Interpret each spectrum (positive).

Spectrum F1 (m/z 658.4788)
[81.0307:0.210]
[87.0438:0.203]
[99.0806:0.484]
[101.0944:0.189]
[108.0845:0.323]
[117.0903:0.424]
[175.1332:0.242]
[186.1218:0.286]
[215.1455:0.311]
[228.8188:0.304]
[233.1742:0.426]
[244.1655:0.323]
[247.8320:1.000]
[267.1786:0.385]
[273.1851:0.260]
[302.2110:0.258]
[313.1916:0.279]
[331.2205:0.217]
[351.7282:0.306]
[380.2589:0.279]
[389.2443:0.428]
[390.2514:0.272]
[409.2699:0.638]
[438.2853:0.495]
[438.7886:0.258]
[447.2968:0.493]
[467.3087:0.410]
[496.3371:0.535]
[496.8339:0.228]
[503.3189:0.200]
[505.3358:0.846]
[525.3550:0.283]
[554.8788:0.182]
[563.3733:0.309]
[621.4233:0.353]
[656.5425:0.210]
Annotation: Small ions: 117.0903 C6H13O2+, 99.0806 C6H11O+, 87.0438 C4H7O2+. Formula: undetermined. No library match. Elutes at 10.0 min.

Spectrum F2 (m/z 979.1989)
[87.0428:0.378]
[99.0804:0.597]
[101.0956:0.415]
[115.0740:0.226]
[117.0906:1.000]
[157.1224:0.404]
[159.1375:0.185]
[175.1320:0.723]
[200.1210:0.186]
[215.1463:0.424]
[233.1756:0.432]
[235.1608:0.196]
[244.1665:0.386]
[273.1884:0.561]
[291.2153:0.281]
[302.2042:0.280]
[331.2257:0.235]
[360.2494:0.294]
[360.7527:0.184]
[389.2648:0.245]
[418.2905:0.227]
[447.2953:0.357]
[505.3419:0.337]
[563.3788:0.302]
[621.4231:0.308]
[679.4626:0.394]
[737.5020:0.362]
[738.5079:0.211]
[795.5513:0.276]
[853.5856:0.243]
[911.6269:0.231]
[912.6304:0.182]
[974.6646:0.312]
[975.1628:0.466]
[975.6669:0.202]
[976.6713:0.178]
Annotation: Small ions: 159.1375 C9H19O2+, 117.0906 C6H13O2+, 101.0956 C6H13O+, 99.0804 C6H11O+. Formula: undetermined. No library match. Elutes at 10.1 min.

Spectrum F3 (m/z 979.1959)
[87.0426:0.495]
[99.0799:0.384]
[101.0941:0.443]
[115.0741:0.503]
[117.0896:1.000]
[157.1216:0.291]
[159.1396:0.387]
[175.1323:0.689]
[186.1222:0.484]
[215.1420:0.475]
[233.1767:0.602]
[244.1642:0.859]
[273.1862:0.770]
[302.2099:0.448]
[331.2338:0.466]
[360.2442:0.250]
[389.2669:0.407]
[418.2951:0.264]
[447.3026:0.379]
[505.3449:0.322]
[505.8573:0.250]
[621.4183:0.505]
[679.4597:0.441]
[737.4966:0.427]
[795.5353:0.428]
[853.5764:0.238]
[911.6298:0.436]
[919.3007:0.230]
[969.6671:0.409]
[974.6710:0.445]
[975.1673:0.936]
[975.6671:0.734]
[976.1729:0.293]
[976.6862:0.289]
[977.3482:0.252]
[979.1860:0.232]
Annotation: Small ions: 157.1216 C9H17O2+, 99.0799 C6H11O+. Formula: undetermined. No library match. Elutes at 10.0 min.

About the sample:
Organism or sample type: Homo sapiens
Mass spectrometer: maXis
This injection: material: feces
Dataset: Danone fermentation study
Tags: fecal, fermentation, fermented foods
